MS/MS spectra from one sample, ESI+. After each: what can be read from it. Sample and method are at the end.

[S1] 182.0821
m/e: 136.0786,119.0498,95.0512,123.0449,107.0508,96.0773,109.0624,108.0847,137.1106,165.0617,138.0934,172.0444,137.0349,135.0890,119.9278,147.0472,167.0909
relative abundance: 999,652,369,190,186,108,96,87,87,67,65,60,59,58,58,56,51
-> The ion is C9H12NO3+. A better scan would help confirm this. tR 0.4 min.

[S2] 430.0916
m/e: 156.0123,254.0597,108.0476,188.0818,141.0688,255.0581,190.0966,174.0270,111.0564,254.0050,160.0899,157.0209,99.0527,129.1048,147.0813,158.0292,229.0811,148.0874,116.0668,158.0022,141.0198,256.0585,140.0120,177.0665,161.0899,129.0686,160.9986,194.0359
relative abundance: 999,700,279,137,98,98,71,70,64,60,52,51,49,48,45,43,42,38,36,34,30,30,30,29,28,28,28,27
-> Tentatively Cc1cc(N(C2OC(C(=O)O)C(O)C(O)C2O)S(=O)(=O)c2ccc(N)cc2)no1 (C16H19N3O9S, [M+H]+). tR 2.6 min.
Annotated peaks: 108.0476: C3H10NOS+; 111.0564: C5H7N2O+; 141.0688: C11H9+; 147.0813: C10H11O+; 158.0292: C2H8NO7+; 160.0899: C6H14N3S+; 188.0818: C10H10N3O+; 190.0966: C10H12N3O+; 254.0597: C10H12N3O3S+ (C6H8O6 lost); 255.0581: C14H11N2OS+ (C2H9NO8 lost)
Structure candidates for C16H19N3O9S [M+H]+, most likely first: Cc1cc(N(C2OC(C(=O)O)C(O)C(O)C2O)S(=O)(=O)c2ccc(N)cc2)no1 70%; Cc1cc(N(C(=O)C2OC(O)C(O)C(O)C2O)S(=O)(=O)c2ccc(N)cc2)no1 4%; other 26%

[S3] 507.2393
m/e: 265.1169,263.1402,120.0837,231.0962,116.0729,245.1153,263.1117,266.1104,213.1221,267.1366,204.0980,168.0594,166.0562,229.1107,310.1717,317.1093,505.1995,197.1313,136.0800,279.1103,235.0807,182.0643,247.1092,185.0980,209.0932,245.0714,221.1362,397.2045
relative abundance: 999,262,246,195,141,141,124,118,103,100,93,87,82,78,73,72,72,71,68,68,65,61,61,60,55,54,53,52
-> Ion formula probably C22H36N4NaO8+. This ion alone may not settle the call. tR 2.5 min.
Annotated peaks: 185.0980: C13H13O+; 229.1107: C12H13N4O+; 266.1104: C10H17N3NaO4+; 310.1717: C13H25N3NaO4+ (C9H11NO4 lost)

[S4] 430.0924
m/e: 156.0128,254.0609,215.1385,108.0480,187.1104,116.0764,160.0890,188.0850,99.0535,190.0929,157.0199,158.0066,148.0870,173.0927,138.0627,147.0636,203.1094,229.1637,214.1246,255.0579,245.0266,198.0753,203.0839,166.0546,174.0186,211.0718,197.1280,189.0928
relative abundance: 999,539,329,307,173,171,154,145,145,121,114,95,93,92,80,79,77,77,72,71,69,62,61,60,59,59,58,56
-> Tentatively Cc1cc(N(C2OC(C(=O)O)C(O)C(O)C2O)S(=O)(=O)c2ccc(N)cc2)no1 (C16H19N3O9S, [M+H]+). A better scan would help confirm this. tR 2.5 min.
Annotated peaks: 99.0535: C4H7N2O+; 108.0480: C3H10NOS+; 148.0870: C8H10N3+; 166.0546: C5H12NO3S+; 173.0927: C7H13N2O3+; 188.0850: C7H14N3OS+; 197.1280: C10H17N2O2+; 198.0753: C9H12NO4+; 211.0718: C9H11N2O4+; 254.0609: C10H12N3O3S+ (C6H8O6 lost); 255.0579: C14H11N2OS+ (C2H9NO8 lost)
Structure candidates for C16H19N3O9S [M+H]+, most likely first: Cc1cc(N(C2OC(C(=O)O)C(O)C(O)C2O)S(=O)(=O)c2ccc(N)cc2)no1 54%; Cc1cc(N(C(=O)C2OC(O)C(O)C(O)C2O)S(=O)(=O)c2ccc(N)cc2)no1 3%; other 43%

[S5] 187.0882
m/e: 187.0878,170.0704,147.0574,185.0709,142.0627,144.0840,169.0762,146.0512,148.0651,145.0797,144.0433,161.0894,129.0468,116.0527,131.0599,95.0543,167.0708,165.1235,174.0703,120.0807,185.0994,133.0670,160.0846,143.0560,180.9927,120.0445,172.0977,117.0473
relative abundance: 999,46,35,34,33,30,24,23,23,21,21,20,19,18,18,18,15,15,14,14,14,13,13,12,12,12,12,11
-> Precursor loses C2H2O to 145.0797, HNCO to 144.0840. tR 2.9 min.

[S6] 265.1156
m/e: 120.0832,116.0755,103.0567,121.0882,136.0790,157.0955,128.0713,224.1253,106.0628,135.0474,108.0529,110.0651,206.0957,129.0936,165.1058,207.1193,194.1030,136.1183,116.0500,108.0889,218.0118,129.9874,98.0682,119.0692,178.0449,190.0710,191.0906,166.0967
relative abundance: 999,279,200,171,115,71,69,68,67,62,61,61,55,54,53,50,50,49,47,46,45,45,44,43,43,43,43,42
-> Ion formula probably C11H18N2NaO4+. This ion alone may not settle the call. Some main peaks are unassigned, so the spectrum may be mixed. tR 2.5 min.

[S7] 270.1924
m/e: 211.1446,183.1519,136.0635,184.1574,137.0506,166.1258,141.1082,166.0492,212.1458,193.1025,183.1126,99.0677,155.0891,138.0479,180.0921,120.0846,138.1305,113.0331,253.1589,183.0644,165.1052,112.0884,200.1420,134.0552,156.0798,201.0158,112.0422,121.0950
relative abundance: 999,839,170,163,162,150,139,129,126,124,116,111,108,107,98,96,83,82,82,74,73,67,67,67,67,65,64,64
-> Ion formula probably C12H24N5O2+. A better scan would help confirm this. tR 0.8 min.

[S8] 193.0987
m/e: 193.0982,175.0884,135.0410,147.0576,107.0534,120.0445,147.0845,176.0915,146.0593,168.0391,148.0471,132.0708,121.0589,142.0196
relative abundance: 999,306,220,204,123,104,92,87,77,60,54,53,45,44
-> Precursor loses H2O to 175.0884, C2H6O to 147.0576. tR 1.5 min.

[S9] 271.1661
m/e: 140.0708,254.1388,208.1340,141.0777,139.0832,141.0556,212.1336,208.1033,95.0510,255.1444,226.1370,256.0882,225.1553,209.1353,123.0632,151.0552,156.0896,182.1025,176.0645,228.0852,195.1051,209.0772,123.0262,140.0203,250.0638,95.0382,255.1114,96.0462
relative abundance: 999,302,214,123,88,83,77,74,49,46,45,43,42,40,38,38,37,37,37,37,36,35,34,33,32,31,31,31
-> Candidate ion formulas, none certain: C13H23N2O4+, score 0.52. The first would be C13H22N2O4 as [M+H]+. Under C13H23N2O4+: fragment formulas: 254.1388 C13H20NO4+, 208.1340 C12H18NO2+, 141.0556 C7H9O3+, 140.0708 C7H10NO2+, 95.0510 C6H7O+. Precursor loses NH3 to 254.1388. tR 2.6 min.

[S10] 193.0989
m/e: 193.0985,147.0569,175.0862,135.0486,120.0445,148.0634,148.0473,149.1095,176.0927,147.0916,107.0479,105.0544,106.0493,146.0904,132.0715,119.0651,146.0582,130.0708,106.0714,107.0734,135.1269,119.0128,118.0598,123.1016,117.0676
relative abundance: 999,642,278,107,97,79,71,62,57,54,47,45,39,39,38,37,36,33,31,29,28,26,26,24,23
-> Probably not a sample metabolite as such: calcium adduct ion, CaC6H19NO3+. tR 1.9 min.

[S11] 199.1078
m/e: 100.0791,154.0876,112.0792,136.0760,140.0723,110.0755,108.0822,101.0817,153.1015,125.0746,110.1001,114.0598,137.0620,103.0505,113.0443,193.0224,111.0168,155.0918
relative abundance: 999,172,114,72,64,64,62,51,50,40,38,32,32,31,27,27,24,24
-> Ion formula probably C9H15N2O3+. This ion alone may not settle the call. Some main peaks are unassigned, so the spectrum may be mixed. tR 0.5 min.

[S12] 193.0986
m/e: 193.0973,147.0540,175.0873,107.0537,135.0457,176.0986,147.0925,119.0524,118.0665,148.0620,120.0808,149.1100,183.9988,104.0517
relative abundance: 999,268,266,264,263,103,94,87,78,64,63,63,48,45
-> Precursor loses H2O to 175.0873, CO2 to 149.1100, CH2O2 to 147.0925, C2H5NO2 to 118.0665. tR 1.7 min.

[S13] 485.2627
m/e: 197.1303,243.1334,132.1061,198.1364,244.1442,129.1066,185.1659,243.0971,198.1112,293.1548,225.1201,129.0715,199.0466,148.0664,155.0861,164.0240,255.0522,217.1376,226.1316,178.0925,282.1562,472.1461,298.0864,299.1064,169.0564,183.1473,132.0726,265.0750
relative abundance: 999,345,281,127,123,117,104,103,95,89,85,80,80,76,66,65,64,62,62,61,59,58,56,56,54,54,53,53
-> The ion is C22H37N4O8+. A better scan would help confirm this. tR 2.4 min.
Annotated peaks: 129.0715: C10H9+; 155.0861: C12H11+; 183.1473: C10H19N2O+; 185.1659: C10H21N2O+; 197.1303: C10H17N2O2+; 225.1201: C6H17N4O5+; 243.0971: C10H15N2O5+; 243.1334: C11H19N2O4+; 244.1442: C14H18N3O+; 282.1562: C11H24NO7+; 293.1548: C20H21O2+ (C2H16N4O6 lost)
Structure candidates for C11H18N2O4 [2M+H]+, most likely first: Pyroglutamylleucine, CC(C)CC(NC(=O)C1CCC(=O)N1)C(=O)O 30%; PyroglutamylIsoleucine, CCC(C)C(NC(=O)C1CCC(=O)N1)C(=O)O 7%; CC(C)CC1NC(=O)C(CCC(=O)O)NC1=O 3%; other 60%

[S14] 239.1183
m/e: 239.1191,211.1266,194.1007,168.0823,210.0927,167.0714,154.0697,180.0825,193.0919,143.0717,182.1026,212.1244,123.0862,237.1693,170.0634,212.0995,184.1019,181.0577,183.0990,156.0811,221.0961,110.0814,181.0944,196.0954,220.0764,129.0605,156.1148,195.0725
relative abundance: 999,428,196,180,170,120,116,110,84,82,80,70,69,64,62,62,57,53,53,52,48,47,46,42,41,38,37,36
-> Ion formula probably C15H15N2O+. tR 2.5 min.

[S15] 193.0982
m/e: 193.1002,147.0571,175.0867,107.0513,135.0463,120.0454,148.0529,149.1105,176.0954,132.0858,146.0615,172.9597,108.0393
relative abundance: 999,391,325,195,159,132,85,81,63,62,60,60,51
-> Probably not a sample metabolite as such: calcium adduct ion, CaC6H19NO3+. tR 1.7 min.

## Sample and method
Source given for the study: animalia
Mass spectrometer: maXis
Preparation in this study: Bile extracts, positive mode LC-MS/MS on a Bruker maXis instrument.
Method: positive mode LC-MS/MS, maXis
Material: bile
Data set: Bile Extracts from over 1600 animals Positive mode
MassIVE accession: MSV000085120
